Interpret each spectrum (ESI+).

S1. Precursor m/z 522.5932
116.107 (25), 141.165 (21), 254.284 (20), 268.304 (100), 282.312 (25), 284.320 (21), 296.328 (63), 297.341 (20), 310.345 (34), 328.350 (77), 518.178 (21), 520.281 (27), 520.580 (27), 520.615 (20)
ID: Best ion formula, uncertain: C36H76N+. A better scan would help confirm this. tR 10.1 min.

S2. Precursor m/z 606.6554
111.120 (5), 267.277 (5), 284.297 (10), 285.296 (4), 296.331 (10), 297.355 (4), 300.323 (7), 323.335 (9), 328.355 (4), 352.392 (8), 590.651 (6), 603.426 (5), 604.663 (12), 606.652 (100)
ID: Likely siloxane background ion. A better scan would help confirm this. tR 10.1 min.

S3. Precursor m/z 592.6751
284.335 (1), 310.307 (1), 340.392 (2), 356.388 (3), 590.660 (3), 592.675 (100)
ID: The ion is C41H86N+. A better scan would help confirm this. tR 10.1 min.

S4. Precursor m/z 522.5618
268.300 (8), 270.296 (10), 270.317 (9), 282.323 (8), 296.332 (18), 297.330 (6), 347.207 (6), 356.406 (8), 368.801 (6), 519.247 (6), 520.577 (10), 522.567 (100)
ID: Best ion formula, uncertain: C35H72NO+. A better scan would help confirm this. tR 10.2 min.

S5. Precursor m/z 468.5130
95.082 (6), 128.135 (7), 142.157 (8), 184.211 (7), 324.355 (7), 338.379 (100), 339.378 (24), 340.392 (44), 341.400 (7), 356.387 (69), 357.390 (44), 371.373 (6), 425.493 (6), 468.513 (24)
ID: Best ion formula, uncertain: C31H66NO+. A better scan would help confirm this. tR 10.2 min.

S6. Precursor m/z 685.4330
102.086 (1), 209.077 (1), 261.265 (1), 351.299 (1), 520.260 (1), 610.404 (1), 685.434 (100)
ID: Best ion formula, uncertain: C42H63NaO4P+. This ion alone may not settle the call. tR 10.2 min.

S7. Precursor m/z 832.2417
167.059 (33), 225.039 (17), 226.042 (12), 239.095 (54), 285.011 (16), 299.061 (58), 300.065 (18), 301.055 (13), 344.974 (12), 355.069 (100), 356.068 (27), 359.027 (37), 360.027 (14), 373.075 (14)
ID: Likely siloxane background ion. tR 10.3 min.

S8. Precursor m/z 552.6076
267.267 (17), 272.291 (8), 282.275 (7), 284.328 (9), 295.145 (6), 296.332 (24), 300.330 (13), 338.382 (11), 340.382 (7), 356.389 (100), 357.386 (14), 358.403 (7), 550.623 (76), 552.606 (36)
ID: Best ion formula, uncertain: C37H78NO+. A better scan would help confirm this. tR 10.3 min.
Fragment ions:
- 296.332 = C20H42N+
- 338.382 = C23H48N+
- 356.389 = C23H50NO+
- 552.606 = C37H78NO+ (precursor)

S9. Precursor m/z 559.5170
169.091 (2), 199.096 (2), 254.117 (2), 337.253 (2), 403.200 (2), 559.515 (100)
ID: The ion is C34H68N2NaO2+. This ion alone may not settle the call. tR 10.4 min.

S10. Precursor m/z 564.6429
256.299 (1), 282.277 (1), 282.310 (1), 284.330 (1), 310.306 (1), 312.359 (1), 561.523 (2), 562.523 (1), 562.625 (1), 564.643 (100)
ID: Best ion formula, uncertain: C39H82N+. tR 10.4 min.

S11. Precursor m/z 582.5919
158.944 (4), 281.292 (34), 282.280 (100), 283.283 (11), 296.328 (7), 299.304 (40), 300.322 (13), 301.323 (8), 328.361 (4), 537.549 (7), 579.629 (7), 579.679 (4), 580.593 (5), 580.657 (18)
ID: Best ion formula, uncertain: C36H76N3O2+. A better scan would help confirm this. tR 10.4 min.

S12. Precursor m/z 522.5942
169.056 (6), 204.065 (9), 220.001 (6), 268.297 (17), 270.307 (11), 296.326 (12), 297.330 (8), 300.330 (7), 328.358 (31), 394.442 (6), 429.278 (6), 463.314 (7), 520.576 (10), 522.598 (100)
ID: Best ion formula, uncertain: C36H76N+. A better scan would help confirm this. tR 10.5 min.

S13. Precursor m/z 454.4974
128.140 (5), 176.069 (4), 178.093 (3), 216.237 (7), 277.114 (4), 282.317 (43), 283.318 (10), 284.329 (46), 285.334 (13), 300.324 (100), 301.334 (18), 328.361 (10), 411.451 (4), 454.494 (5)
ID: Best ion formula, uncertain: C30H64NO+. A better scan would help confirm this. tR 10.6 min.

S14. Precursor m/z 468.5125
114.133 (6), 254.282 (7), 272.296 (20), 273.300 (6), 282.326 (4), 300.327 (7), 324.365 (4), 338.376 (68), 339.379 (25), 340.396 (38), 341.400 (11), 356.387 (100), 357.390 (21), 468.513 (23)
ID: Best ion formula, uncertain: C31H66NO+. tR 10.7 min.

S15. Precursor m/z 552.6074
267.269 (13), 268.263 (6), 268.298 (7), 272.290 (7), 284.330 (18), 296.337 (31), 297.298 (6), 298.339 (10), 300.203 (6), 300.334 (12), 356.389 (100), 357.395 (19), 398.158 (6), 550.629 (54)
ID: Best ion formula, uncertain: C37H78NO+. tR 10.9 min.
Fragment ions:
- 267.269 = C18H35O+
- 284.330 = C19H42N+
- 356.389 = C23H50NO+

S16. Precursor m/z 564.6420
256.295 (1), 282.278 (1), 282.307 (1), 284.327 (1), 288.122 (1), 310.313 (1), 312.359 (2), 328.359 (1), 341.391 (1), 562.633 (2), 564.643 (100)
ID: Best ion formula, uncertain: C39H82N+. A better scan would help confirm this. tR 10.9 min.

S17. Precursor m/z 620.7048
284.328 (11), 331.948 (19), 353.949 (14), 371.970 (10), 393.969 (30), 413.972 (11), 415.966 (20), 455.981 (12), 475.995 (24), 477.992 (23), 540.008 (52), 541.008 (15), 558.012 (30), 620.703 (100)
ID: Likely inorganic or metal-containing ion. tR 11.0 min.

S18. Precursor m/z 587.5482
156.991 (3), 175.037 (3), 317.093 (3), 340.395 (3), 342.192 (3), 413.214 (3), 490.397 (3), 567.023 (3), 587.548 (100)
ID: The ion is C36H72N2NaO2+. This ion alone may not settle the call. tR 11.4 min.

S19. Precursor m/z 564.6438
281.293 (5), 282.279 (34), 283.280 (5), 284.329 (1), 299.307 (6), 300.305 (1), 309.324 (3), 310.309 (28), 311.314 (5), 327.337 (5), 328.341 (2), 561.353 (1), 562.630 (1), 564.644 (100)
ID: Best ion formula, uncertain: C39H82N+. A better scan would help confirm this. tR 11.5 min.

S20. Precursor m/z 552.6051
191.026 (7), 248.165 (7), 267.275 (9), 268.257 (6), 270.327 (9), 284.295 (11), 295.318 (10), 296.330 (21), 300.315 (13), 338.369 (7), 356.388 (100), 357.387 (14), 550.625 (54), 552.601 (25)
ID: Best ion formula, uncertain: C37H78NO+. A better scan would help confirm this. tR 11.7 min.
Fragment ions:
- 284.295 = C18H38NO+
- 296.330 = C20H42N+
- 356.388 = C23H50NO+

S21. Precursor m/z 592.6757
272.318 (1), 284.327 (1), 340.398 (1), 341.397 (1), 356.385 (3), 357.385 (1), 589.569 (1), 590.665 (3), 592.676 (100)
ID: The ion is C41H86N+. A better scan would help confirm this. tR 11.8 min.

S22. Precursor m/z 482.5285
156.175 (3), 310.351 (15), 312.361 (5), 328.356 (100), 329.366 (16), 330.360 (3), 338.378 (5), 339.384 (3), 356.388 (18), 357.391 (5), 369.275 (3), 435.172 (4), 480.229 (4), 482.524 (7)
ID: The ion is C32H68NO+. A better scan would help confirm this. tR 11.9 min.
Fragment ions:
- 328.356 = C21H46NO+
- 338.378 = C23H48N+
- 356.388 = C23H50NO+

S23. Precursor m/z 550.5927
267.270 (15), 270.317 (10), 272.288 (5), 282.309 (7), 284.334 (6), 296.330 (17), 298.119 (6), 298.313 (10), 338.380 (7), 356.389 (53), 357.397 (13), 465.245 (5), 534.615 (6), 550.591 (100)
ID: Best ion formula, uncertain: C37H76NO+. A better scan would help confirm this. tR 12.0 min.
Fragment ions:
- 267.270 = C18H35O+
- 270.317 = C18H40N+
- 298.313 = C19H40NO+
- 338.380 = C23H48N+
- 356.389 = C23H50NO+
- 550.591 = C37H76NO+ (precursor)

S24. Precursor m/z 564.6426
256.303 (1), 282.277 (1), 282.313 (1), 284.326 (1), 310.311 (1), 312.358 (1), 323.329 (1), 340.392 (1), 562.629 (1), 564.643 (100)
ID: Best ion formula, uncertain: C39H82N+. A better scan would help confirm this. tR 12.0 min.

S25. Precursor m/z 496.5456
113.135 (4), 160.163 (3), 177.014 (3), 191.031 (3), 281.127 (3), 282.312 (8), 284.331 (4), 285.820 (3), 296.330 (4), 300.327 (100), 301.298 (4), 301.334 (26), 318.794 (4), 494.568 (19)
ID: The ion is C33H70NO+. A better scan would help confirm this. tR 12.0 min.
Fragment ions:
- 284.331 = C19H42N+
- 300.327 = C19H42NO+

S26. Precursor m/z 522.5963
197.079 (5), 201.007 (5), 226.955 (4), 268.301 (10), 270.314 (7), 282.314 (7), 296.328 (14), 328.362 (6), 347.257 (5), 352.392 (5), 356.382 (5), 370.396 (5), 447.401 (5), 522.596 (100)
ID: Best ion formula, uncertain: C36H76N+. tR 12.1 min.

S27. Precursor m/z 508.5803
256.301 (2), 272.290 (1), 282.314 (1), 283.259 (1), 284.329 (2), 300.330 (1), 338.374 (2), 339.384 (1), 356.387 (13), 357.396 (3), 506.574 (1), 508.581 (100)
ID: Best ion formula, uncertain: C35H74N+. A better scan would help confirm this. tR 12.1 min.

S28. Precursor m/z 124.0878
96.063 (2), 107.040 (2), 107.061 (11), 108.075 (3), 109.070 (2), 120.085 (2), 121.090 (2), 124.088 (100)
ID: Ion C6H10N3+, likely [M+H]+ of C6H9N3; structure open. tR 12.2 min.

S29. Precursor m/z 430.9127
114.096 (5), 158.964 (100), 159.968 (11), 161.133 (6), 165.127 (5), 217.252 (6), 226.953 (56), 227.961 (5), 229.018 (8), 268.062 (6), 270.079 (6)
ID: Likely salt cluster ion: C6O6F9Na4+. tR 12.2 min.

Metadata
MS platform: maXis
Run type: standard
Method: C18 reversed phase, ESI positive, maXis Q-TOF
Title: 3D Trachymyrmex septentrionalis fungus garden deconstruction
